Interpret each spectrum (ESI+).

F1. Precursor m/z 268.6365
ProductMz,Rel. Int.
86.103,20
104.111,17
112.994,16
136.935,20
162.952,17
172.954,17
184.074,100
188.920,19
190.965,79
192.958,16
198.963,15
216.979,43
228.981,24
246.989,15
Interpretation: Reads as inorganic or metal-containing ion. This scan alone may not settle the call. Confidence 0.74. RT = 6.7 min

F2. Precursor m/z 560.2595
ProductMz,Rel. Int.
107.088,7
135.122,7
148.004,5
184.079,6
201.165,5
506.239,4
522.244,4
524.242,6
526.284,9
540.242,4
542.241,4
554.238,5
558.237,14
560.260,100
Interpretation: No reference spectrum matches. No formula scored well. Precursor loses 2 H2O to 524.242. RT = 5.9 min

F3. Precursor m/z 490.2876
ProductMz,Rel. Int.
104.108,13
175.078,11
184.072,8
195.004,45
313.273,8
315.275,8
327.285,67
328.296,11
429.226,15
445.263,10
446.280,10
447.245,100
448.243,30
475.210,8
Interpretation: Ion formula C22H46NNaO7P+; adduct and structure open. RT = 6.8 min

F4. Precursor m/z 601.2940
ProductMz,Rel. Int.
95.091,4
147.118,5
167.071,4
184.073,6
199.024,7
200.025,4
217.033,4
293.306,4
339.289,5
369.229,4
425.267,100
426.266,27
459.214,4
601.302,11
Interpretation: Ion formula probably C31H46NaO10+. Confidence 0.54. RT = 6.8 min.
Assigned peaks: 167.071: C9H11O3+; 199.024: C8H7O6+; 217.033: C6H10NaO7+; 425.267: C25H38NaO4+ loss of C6H8O6; 601.302: C31H46NaO10+ (precursor)

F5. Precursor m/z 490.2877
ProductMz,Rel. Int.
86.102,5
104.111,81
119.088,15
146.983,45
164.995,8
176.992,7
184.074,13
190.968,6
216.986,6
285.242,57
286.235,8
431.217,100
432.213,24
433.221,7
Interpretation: A weak lead: LPC 14:0, C22H46NO7P, [M+Na]+. Confidence 0.66. RT = 6.0 min.
Assigned peaks: 285.242: C17H33O3+; 431.217: C19H37NaO7P+ loss of C3H9N; 432.213: C18H36NNaO7P+ loss of C4H10

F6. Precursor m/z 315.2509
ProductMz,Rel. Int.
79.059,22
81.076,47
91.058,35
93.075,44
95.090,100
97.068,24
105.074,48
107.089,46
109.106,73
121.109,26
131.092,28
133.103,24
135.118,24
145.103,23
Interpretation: Likely formula C18H34O4 ([M+H]+, ion C18H35O4+). Some main peaks are unassigned, so the spectrum may be mixed. RT = 5.8 min

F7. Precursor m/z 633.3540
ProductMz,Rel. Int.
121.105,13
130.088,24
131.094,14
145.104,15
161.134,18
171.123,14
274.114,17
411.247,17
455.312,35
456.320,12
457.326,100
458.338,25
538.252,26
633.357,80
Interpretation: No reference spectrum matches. No formula scored well. Precursor loses C6H8O6 to 457.326. RT = 6.2 min

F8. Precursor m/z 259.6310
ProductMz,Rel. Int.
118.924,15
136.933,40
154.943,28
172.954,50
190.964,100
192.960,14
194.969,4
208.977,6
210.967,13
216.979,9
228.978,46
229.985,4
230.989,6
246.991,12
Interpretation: Reads as inorganic or metal-containing ion. Confidence 0.80. RT = 6.7 min

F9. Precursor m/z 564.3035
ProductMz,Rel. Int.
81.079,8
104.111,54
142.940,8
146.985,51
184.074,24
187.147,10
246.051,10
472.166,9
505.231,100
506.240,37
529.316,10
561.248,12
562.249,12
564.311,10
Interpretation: Likely the lipid LPC 20:5 (C28H48NO7P, [M+Na]+). Confidence 0.81. RT = 6.1 min.
Assigned peaks: 146.985: C4H4O4P+; 246.051: C7H14NNaO5P+; 505.231: C25H39NaO7P+ loss of C3H9N; 506.240: C25H40NaO7P+•; 564.311: C28H48NNaO7P+ (precursor)

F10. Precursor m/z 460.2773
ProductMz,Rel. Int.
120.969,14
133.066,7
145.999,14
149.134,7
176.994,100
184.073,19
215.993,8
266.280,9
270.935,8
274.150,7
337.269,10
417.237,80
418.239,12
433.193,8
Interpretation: Ion formula C21H44NNaO6P+; adduct and structure open. Confidence 0.91. RT = 6.7 min.
Assigned peaks: 120.969: C2H2O4P+; 133.066: C9H9O+; 145.999: C2H6NNaO3P+; 417.237: C19H39NaO6P+ loss of C2H5N

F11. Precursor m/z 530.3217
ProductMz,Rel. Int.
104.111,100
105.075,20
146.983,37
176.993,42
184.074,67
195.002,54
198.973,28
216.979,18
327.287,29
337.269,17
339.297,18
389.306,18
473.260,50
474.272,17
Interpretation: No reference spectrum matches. No formula scored well. Precursor loses C2H8NO4P to 389.306. RT = 6.8 min

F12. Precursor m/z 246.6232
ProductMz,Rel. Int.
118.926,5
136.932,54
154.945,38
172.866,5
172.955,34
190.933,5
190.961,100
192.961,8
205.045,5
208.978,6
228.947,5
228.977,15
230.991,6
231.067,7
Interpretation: Reads as inorganic or metal-containing ion. Confidence 0.80. RT = 6.6 min

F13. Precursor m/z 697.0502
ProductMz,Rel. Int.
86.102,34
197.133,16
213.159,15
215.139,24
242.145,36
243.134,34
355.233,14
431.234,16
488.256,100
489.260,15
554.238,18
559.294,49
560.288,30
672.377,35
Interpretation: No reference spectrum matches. No formula scored well. RT = 6.0 min

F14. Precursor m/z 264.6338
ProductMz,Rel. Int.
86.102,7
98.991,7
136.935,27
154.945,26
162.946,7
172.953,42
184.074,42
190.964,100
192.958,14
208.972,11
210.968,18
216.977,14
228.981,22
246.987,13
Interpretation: Reads as inorganic or metal-containing ion. Confidence 0.80. RT = 6.6 min

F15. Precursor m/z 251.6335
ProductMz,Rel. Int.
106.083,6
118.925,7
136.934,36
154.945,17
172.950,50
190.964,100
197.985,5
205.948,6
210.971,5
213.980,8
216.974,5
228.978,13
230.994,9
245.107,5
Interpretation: Reads as inorganic or metal-containing ion. Confidence 0.80. RT = 6.9 min

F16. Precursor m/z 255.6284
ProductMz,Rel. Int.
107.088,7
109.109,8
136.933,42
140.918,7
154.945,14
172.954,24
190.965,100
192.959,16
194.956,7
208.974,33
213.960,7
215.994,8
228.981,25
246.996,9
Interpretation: Reads as inorganic or metal-containing ion. Confidence 0.80. RT = 6.5 min

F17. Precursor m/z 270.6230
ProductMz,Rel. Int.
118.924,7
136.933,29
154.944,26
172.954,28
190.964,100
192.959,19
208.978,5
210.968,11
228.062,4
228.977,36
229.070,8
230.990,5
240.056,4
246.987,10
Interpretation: Reads as inorganic or metal-containing ion. Confidence 0.80. RT = 6.4 min

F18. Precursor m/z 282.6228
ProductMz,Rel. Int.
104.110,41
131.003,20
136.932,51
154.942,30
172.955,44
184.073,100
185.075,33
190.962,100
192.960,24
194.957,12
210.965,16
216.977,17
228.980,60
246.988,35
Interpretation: Reads as inorganic or metal-containing ion. Confidence 0.80. RT = 6.4 min

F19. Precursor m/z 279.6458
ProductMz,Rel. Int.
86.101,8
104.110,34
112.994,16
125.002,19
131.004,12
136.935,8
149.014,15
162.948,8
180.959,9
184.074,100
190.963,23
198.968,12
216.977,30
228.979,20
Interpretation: Reads as inorganic or metal-containing ion. This scan alone may not settle the call. Confidence 0.78. RT = 6.4 min

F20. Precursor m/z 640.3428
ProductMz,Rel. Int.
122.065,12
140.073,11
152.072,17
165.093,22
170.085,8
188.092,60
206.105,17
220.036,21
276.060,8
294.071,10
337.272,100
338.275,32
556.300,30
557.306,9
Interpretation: Ion formula probably C29H55NO12P+. This scan alone may not settle the call. RT = 6.2 min

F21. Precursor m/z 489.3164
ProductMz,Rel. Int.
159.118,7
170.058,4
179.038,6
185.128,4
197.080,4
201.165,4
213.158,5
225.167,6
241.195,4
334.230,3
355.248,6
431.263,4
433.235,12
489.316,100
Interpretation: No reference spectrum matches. No formula scored well. Fragments with one fitting formula: 159.118 C12H15+. RT = 5.5 min

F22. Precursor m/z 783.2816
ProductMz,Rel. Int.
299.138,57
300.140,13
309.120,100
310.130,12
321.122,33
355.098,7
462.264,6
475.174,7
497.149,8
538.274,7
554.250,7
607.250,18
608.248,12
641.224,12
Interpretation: Ion formula probably C39H44N4NaO12+. Likely class: Tetrapyrroles and derivatives. Confidence 0.59. RT = 5.7 min.
Assigned peaks: 299.138: C15H20N2NaO3+
Ranked candidates for C39H44N4O12 [M+Na]+: mono(glucosyluronic acid)bilirubin, C=CC1=C(C)C(=Cc2[nH]c(Cc3[nH]c(C=C4NC(=O)C(C)=C4C=C)c(C)c3CCC(=O)OC3OC(C(=O)O)C(O)C(O)C3O)c(CCC(=O)O)c2C)NC1=O (0.15); Bilirubin glucuronide, C=CC1=C(C)C(=Cc2[nH]c(Cc3[nH]c(C=C4NC(=O)C(C)=C4C=C)c(C)c3CCC(=O)O)c(CCC(=O)OC3OC(C(=O)O)C(O)C(O)C3O)c2C)NC1=O (0.11); C=CC1=C(C)C(=Cc2[nH]c(Cc3[nH]c(C=C4NC(=O)C(C)=C4C=C)c(C)c3CCC(=O)O)c(CCC(=O)OC3C(O)OC(C(=O)O)C(O)C3O)c2C)NC1=O (0.07); other (0.67)

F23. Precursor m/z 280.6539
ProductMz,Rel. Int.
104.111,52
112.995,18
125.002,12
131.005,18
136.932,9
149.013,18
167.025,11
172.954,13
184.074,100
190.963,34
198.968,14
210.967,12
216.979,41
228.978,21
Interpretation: Reads as inorganic or metal-containing ion. This scan alone may not settle the call. Confidence 0.78. RT = 6.8 min

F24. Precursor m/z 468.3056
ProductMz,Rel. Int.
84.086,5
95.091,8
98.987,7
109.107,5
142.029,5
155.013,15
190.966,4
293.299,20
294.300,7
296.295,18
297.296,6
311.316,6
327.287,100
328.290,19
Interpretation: Ion formula C22H47NO7P+; adduct and structure open. This scan alone may not settle the call. RT = 6.8 min

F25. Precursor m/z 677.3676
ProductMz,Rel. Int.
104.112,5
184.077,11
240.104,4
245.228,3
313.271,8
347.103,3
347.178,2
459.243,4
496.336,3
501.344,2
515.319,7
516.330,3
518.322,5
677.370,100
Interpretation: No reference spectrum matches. No formula scored well. Precursor loses C6H10O5 to 515.319. RT = 6.5 min

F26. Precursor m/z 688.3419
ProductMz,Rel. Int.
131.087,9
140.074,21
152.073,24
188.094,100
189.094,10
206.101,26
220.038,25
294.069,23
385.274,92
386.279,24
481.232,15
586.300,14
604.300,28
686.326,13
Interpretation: Ion formula probably C33H55NO12P+. RT = 6.2 min

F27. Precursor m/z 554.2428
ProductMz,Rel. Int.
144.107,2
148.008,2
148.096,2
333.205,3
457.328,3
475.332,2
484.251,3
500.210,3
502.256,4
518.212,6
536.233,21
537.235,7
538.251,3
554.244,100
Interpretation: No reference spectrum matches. No formula scored well. Fragments with one fitting formula: 148.096 C6H14NO3+. RT = 5.5 min

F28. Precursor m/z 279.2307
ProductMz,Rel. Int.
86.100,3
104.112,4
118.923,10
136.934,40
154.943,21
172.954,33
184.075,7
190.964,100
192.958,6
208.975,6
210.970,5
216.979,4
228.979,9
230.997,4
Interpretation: Reads as inorganic or metal-containing ion. Confidence 0.80. RT = 6.7 min

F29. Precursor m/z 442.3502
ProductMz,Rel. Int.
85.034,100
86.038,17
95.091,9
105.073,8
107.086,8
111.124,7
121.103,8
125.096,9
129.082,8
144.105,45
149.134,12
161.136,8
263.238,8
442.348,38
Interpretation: Ion formula probably C25H48NO5+. Some main peaks are unassigned, so the spectrum may be mixed. RT = 5.9 min

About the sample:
Source: Mus musculus
Mass spectrometer: maXis 4G
Material: jejunum
Extract: methanol-water (7:3)
Treatment: PLT bile acid gavage
Project: Bile acids gavage experiment
